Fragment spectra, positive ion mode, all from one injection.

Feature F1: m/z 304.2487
mz 69.0707 abund 22 C5H9+
mz 82.9455 abund 13
mz 90.9772 abund 12
mz 91.0548 abund 8 C7H7+
mz 97.0047 abund 4
mz 97.0076 abund 14
mz 111.1173 abund 100 C8H15+
mz 113.0602 abund 4 C6H9O2+
mz 199.1697 abund 9 C12H23O2+
mz 212.2375 abund 6 C14H30N+
Call: [M+NH4]+ of C16H30O4, probably 2,2,4-Trimethyl-1,3-pentadienol diisobutyrate, CC(C)C(=O)OCC(C)(C)C(OC(=O)C(C)C)C(C)C. Class: Carboxylic acids and derivatives. (p = 0.85). Observed at 9.6 min. Energy setting: 27.5.
Possible structures for C16H30O4 [M+NH4]+ (probability): 2,2,4-Trimethyl-1,3-pentadienol diisobutyrate, CC(C)C(=O)OCC(C)(C)C(OC(=O)C(C)C)C(C)C: 85% | (3-butanoyloxy-2,2,4-trimethylpentyl) butanoate, CCCC(=O)OCC(C)(C)C(OC(=O)CCC)C(C)C: 4% | not listed: 11%

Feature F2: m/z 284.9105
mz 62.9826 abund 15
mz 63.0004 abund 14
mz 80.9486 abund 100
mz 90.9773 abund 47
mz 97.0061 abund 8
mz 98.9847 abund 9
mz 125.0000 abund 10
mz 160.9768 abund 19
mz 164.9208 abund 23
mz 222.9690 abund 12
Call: Reads as inorganic or metal-containing ion. (p = 0.80) The spectrum may be mixed. Observed at 9.7 min. Energy setting: 27.5.

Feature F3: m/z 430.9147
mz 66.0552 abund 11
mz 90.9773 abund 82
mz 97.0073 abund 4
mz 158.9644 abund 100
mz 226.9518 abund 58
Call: Probably not a sample metabolite as such: salt cluster ion, C6H6O12Na7+. (p = 0.84). Observed at 9.7 min. Energy setting: 27.5.

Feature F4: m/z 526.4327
mz 89.0604 abund 99
mz 97.0082 abund 17
mz 107.0708 abund 9 C4H11O3+
mz 128.9537 abund 28
mz 133.0862 abund 100
mz 149.1174 abund 18 C7H17O3+
mz 177.1124 abund 17
mz 206.8942 abund 12
mz 264.9292 abund 14
mz 327.2018 abund 9 C14H31O8+
Call: Ion C27H60NO8+, likely [M+NH4]+ of C27H56O8; structure open. (p = 0.90). Observed at 9.7 min. Energy setting: 27.5.
Possible structures for C27H56O8 [M+NH4]+ (probability): CCCCCCCCCCCCCOCCOCCOCCOCCOCCOCCOCCO: 27% | CC(C)CCCCCCCCCCOCCOCCOCCOCCOCCOCCOCCO: 7% | CCCCCCCCCCCC(C)OCCOCCOCCOCCOCCOCCOCCO (in silico): 4% | not listed: 62%

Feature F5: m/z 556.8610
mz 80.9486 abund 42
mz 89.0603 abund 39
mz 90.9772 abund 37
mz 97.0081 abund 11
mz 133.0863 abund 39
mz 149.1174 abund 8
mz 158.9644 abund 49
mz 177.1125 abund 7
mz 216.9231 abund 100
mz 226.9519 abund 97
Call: Reads as inorganic or metal-containing ion. (p = 0.80). Observed at 9.6 min. Energy setting: 27.5.

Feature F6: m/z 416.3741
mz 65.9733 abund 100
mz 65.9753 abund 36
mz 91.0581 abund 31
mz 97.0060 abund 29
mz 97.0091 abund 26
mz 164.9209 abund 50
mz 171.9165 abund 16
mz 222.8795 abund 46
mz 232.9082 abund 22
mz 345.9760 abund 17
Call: Tentative composition C24H50NO4+. This scan alone may not settle the call. Some main peaks are unassigned, so the spectrum may be mixed. Observed at 9.6 min. Energy setting: 27.5.

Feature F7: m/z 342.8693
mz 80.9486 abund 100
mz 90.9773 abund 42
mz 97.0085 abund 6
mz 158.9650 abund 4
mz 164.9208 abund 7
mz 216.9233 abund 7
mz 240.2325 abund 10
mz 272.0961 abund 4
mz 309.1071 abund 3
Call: Reads as inorganic or metal-containing ion. (p = 0.80). Observed at 9.7 min. Energy setting: 27.5.

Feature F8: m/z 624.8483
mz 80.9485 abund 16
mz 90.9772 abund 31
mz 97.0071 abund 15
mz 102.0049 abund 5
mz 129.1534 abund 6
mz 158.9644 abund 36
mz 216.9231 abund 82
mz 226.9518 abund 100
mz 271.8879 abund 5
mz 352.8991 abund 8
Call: Reads as inorganic or metal-containing ion. (p = 0.80). Observed at 9.6 min. Energy setting: 27.5.

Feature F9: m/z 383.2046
mz 62.9825 abund 3
mz 66.0081 abund 8
mz 66.0101 abund 20 C4H2O+•
mz 80.9484 abund 3
mz 97.0058 abund 6
mz 97.0090 abund 5
mz 267.1207 abund 4 C12H20NaO5+
mz 269.1995 abund 3
mz 327.1413 abund 8
mz 383.2043 abund 100 C18H32NaO7+ precursor
Call: [M+Na]+ of C18H32O7, probably Tributyl citrate, CCCCOC(=O)CC(O)(CC(=O)OCCCC)C(=O)OCCCC. This scan alone may not settle the call. (p = 0.79). Observed at 9.6 min. Energy setting: 27.5.
Possible structures for C18H32O7 [M+Na]+ (probability): Tributyl citrate, CCCCOC(=O)CC(O)(CC(=O)OCCCC)C(=O)OCCCC: 79% | tris(2-methylpropyl) 2-hydroxypropane-1,2,3-tricarboxylate, CC(C)COC(=O)CC(O)(CC(=O)OCC(C)C)C(=O)OCC(C)C: 6% | not listed: 15%

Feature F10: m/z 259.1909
mz 97.0072 abund 19
mz 101.0603 abund 42 C5H9O2+
mz 111.0446 abund 42 C6H7O2+
mz 129.0186 abund 39
mz 129.0550 abund 100 C6H9O3+
mz 147.0654 abund 37 C6H11O4+
mz 154.9693 abund 16
mz 167.0733 abund 13
mz 171.1020 abund 16 C9H15O3+
mz 185.1175 abund 12 C10H17O3+
Call: Ion C14H27O4+, likely [M+H]+ of C14H26O4; structure open. Class: Fatty Acyls. (p = 0.99) The spectrum may be mixed. Observed at 9.7 min. Energy setting: 27.5.
Possible structures for C14H26O4 [M+H]+ (probability): Diisobutyl adipate, CC(C)COC(=O)CCCCC(=O)OCC(C)C: 30% | dibutyladipate, CCCCOC(=O)CCCCC(=O)OCCCC: 21% | not listed: 49%

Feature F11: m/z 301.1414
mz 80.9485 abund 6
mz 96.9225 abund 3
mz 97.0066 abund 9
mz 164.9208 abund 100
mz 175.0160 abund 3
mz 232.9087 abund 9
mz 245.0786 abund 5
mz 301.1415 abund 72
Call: Composition C16H22NaO4+; not identified further. This ion alone may not settle the call. Some main peaks are unassigned, so the spectrum may be mixed. Observed at 9.6 min. Energy setting: 27.5.

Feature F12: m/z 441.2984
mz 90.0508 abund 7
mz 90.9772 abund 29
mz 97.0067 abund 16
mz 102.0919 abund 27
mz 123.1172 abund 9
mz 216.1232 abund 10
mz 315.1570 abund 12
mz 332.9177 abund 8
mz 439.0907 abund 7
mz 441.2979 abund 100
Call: Composition C26H42NaO4+; not identified further. This scan alone may not settle the call. Observed at 9.6 min. Energy setting: 27.5.

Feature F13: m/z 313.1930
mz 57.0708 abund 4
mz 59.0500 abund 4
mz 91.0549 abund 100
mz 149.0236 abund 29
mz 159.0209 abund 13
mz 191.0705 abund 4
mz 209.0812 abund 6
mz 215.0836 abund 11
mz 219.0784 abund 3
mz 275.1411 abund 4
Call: Formula candidates: C17H30O3P+ (70% of fragment height). Fragments with one fitting formula: 91.0549 C7H7+. The spectrum may be mixed. Observed at 9.6 min. Energy setting: 27.5.

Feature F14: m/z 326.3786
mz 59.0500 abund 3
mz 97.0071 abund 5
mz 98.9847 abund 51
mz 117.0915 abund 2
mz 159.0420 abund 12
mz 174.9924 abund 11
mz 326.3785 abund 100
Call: Tentative composition C22H48N+. Observed at 9.6 min. Energy setting: 27.5.

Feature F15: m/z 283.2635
mz 69.0707 abund 30 C5H9+
mz 81.0706 abund 34 C6H9+
mz 83.0862 abund 37 C6H11+
mz 89.0604 abund 34
mz 95.0861 abund 61 C7H11+
mz 97.1017 abund 29 C7H13+
mz 109.1017 abund 50 C8H13+
mz 123.1172 abund 31 C9H15+
mz 164.9207 abund 54
mz 283.2635 abund 100 C18H35O2+ precursor
Call: Ion C18H35O2+, likely [M+H]+ of C18H34O2; structure open. (p = 0.78). Observed at 9.6 min. Energy setting: 27.5.

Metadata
Organism or sample type: Homo sapiens
Acquired on: Thermo Q Exactive Orbitrap
Extract: hexane phase
Material: Adipocyte spheroids
Strain: TERT-hWA
Treatment: adipogenic differentiation cocktail
Method: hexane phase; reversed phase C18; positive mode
Time: day 12
Title: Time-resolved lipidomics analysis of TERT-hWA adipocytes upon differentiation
